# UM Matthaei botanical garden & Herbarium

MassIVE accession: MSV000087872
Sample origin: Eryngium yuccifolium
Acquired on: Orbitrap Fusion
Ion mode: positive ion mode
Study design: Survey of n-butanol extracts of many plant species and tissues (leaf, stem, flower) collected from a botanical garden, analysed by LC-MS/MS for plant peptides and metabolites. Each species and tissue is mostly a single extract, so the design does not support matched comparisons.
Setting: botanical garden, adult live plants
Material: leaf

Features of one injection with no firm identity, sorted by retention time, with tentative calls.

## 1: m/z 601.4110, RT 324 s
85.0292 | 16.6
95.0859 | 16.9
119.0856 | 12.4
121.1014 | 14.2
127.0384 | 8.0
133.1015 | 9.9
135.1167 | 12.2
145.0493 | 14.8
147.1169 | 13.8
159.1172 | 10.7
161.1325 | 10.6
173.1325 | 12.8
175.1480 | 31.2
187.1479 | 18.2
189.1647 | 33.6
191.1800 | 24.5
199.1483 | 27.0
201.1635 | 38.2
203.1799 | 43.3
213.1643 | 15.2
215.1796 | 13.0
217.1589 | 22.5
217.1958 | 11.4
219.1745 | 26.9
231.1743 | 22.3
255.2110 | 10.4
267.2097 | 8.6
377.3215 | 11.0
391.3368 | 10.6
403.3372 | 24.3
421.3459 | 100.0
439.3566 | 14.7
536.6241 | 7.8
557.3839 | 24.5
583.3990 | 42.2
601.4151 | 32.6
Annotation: Ion formula C36H57O7+; adduct and structure open. Class: Prenol lipids.
Peak formulas, by exact mass: 601.4151 C36H57O7+ (precursor); 583.3990 C36H55O6+ loss of H2O; 557.3839 C34H53O6+ loss of C2H4O; 403.3372 C30H43+; 391.3368 C29H43+; 377.3215 C28H41+; 255.2110 C19H27+; 231.1743 C16H23O+; 219.1745 C15H23O+; 217.1958 C16H25+; 217.1589 C15H21O+; 215.1796 C16H23+; 213.1643 C16H21+; 203.1799 C15H23+; 201.1635 C15H21+; 199.1483 C15H19+; 191.1800 C14H23+; 189.1647 C14H21+; 187.1479 C14H19+; 175.1480 C13H19+; 173.1325 C13H17+; 161.1325 C12H17+; 159.1172 C12H15+; 147.1169 C11H15+; 145.0493 C6H9O4+; 135.1167 C10H15+; 133.1015 C10H13+; 127.0384 C6H7O3+; 121.1014 C9H13+; 119.0856 C9H11+; 95.0859 C7H11+; 85.0292 C4H5O2+

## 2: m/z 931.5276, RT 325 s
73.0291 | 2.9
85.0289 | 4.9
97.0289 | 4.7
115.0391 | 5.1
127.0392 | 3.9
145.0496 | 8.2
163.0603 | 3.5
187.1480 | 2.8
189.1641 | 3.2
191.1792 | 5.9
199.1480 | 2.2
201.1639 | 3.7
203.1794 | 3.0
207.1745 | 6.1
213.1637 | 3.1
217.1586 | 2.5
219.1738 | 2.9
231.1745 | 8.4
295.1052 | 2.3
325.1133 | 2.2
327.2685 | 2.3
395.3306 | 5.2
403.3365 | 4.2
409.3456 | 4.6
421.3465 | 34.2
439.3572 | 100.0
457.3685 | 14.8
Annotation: [M+H]+ of C47H78O18; a weak lead is CC1(C)CCC2(CO)C(O)CC3(C)C(=CCC4C5(C)CCC(OC6OCC(O)C(O)C6OC6OC(CO)C(OC7OC(CO)C(O)C(O)C7O)C(O)C6O)C(C)(CO)C5CCC43C)C2C1 or something close to it. Class: Prenol lipids.
Peak formulas, by exact mass: 457.3685 C30H49O3+; 439.3572 C30H47O2+; 421.3465 C30H45O+; 403.3365 C30H43+; 395.3306 C28H43O+; 231.1745 C16H23O+; 207.1745 C14H23O+; 191.1792 C14H23+; 145.0496 C6H9O4+; 115.0391 C5H7O3+; 97.0289 C5H5O2+; 85.0289 C4H5O2+

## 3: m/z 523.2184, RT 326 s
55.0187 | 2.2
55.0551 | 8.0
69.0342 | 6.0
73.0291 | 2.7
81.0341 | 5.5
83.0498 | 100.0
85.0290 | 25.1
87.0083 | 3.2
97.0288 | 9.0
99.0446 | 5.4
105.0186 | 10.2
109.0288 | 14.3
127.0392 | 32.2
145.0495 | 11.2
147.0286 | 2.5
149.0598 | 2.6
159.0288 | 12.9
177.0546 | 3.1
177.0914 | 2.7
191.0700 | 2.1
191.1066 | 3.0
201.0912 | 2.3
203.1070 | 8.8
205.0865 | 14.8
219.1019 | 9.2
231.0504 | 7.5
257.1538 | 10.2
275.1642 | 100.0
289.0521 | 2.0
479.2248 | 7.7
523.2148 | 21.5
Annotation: Ion C26H35O11+, likely [M+H]+ of C26H34O11; structure open.
Peak formulas, by exact mass: 523.2148 C26H35O11+ (precursor); 275.1642 C17H23O3+; 257.1538 C17H21O2+; 231.0504 C9H11O7+; 219.1019 C13H15O3+; 205.0865 C12H13O3+; 203.1070 C13H15O2+; 159.0288 C6H7O5+; 145.0495 C6H9O4+; 127.0392 C6H7O3+; 109.0288 C6H5O2+; 105.0186 C3H5O4+; 99.0446 C5H7O2+; 97.0288 C5H5O2+; 85.0290 C4H5O2+; 83.0498 C5H7O+; 81.0341 C5H5O+; 69.0342 C4H5O+; 55.0551 C4H7+

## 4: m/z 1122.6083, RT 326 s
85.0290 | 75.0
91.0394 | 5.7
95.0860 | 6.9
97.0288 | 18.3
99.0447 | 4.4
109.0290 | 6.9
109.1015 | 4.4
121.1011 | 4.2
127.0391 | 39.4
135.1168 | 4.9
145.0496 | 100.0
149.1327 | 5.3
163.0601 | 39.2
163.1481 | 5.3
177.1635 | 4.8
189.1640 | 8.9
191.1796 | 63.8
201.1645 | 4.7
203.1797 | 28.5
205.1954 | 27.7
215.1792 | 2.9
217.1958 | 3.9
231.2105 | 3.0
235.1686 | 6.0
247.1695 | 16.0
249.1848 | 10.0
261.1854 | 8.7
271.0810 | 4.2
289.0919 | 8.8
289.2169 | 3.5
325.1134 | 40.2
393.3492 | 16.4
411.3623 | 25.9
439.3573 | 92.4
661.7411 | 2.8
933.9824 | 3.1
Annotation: Ion C54H92NO23+, likely [M+NH4]+ of C54H88O23; structure open. Class: Prenol lipids.
Structure candidates for C54H88O23 [M+NH4]+, most likely first: 18% Calenduloside D, CC1(C)CCC2(C(=O)OC3OC(CO)C(O)C(O)C3O)CCC3(C)C(=CCC4C5(C)CCC(OC6OC(CO)C(O)C(OC7OC(CO)C(O)C(O)C7O)C6OC6OC(CO)C(O)C(O)C6O)C(C)(C)C5CCC43C)C2C1; 5% CC1(C)CCC2(C(=O)O)CCC3(C)C(=CCC4C5(C)CCC(OC6OC(CO)C(O)C(OC7OC(CO)C(O)C(OC8OC(CO)C(O)C(O)C8O)C7O)C6OC6OC(CO)C(O)C(O)C6O)C(C)(C)C5CCC43C)C2C1 (in silico); 4% CC1(C)CCC2(C(=O)OC3OC(CO)C(O)C(O)C3OC3OC(CO)C(O)C(O)C3O)CCC3(C)C(=CCC4C5(C)CCC(OC6OC(CO)C(O)C(O)C6OC6OC(CO)C(O)C(O)C6O)C(C)(C)C5CCC43C)C2C1; 73% none of these
Peak formulas, by exact mass: 439.3573 C30H47O2+; 411.3623 C29H47O+; 325.1134 C12H21O10+; 289.0919 C12H17O8+; 271.0810 C12H15O7+; 261.1854 C17H25O2+; 249.1848 C16H25O2+; 247.1695 C16H23O2+; 205.1954 C15H25+; 203.1797 C15H23+; 201.1645 C15H21+; 191.1796 C14H23+; 189.1640 C14H21+; 177.1635 C13H21+; 163.1481 C12H19+; 163.0601 C6H11O5+; 149.1327 C11H17+; 145.0496 C6H9O4+; 135.1168 C10H15+; 127.0391 C6H7O3+; 121.1011 C9H13+; 109.1015 C8H13+; 109.0290 C6H5O2+; 99.0447 C5H7O2+; 97.0288 C5H5O2+; 95.0860 C7H11+; 91.0394 C3H7O3+; 85.0290 C4H5O2+

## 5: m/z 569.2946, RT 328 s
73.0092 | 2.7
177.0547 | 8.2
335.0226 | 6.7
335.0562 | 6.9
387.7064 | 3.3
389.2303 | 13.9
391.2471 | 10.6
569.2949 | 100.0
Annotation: Tentative composition C29H45O11+. This scan alone may not settle the call.

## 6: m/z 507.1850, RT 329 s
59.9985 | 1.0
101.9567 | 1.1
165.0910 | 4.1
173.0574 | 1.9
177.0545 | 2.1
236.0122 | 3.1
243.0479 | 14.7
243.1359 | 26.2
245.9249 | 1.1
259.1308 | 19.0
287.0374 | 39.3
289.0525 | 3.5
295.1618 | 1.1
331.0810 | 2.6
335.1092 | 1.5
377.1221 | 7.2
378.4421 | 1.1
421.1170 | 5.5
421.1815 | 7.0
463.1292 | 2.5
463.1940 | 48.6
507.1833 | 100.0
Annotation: Ion C23H32NaO11+, likely [M+Na]+ of C23H32O11; structure open.
Peak formulas, by exact mass: 507.1833 C23H32NaO11+ (precursor); 463.1940 C22H32NaO9+ loss of CO2; 377.1221 C17H22NaO8+; 331.0810 C15H16NaO7+; 287.0374 C9H12NaO9+; 259.1308 C14H20NaO3+; 243.1359 C14H20NaO2+; 243.0479 C8H12NaO7+; 177.0545 C10H9O3+; 165.0910 C10H13O2+

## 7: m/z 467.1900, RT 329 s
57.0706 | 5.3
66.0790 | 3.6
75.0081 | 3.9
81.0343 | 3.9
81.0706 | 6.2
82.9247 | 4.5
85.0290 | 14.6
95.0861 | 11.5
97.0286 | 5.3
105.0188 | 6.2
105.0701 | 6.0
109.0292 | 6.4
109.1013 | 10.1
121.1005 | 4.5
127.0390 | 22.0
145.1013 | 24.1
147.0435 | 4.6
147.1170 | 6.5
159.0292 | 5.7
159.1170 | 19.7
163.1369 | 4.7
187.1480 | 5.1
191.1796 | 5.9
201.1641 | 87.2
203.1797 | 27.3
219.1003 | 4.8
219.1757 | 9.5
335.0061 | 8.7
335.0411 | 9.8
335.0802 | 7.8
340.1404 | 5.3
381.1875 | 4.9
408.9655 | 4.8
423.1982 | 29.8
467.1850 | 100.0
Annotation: Small ions: 159.1170 C12H15+, 159.0292 C6H7O5+, 147.1170 C11H15+, 145.1013 C11H13+, 109.1013 C8H13+, 109.0292 C6H5O2+, 105.0701 C8H9+, 105.0188 C3H5O4+, 97.0286 C5H5O2+, 95.0861 C7H11+, 85.0290 C4H5O2+, 81.0706 C6H9+, 57.0706 C4H9+. No formula scored well. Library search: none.

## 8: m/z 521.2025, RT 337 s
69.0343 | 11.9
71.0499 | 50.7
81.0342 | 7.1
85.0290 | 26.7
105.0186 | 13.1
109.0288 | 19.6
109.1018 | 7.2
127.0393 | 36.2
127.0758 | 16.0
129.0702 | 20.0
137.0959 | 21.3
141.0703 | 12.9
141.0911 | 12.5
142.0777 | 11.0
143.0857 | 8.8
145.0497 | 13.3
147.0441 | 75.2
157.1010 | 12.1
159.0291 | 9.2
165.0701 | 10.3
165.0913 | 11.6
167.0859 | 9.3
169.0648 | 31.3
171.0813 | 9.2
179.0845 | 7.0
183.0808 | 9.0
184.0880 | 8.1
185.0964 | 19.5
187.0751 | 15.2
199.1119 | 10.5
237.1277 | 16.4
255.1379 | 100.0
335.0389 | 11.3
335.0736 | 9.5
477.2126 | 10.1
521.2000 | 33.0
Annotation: Tentative composition C26H33O11+.
Peak formulas, by exact mass: 521.2000 C26H33O11+ (precursor); 477.2126 C25H33O9+ loss of CO2; 255.1379 C17H19O2+; 237.1277 C17H17O+; 199.1119 C14H15O+; 187.0751 C12H11O2+; 185.0964 C13H13O+; 183.0808 C13H11O+; 171.0813 C12H11O+; 169.0648 C12H9O+; 167.0859 C13H11+; 165.0913 C10H13O2+; 165.0701 C13H9+; 159.0291 C6H7O5+; 157.1010 C12H13+; 147.0441 C9H7O2+; 145.0497 C6H9O4+; 143.0857 C11H11+; 142.0777 C11H10+•; 141.0911 C8H13O2+; 141.0703 C11H9+; 137.0959 C9H13O+; 129.0702 C10H9+; 127.0758 C7H11O2+; 127.0393 C6H7O3+; 109.1018 C8H13+; 109.0288 C6H5O2+; 105.0186 C3H5O4+; 85.0290 C4H5O2+; 81.0342 C5H5O+; 71.0499 C4H7O+; 69.0343 C4H5O+
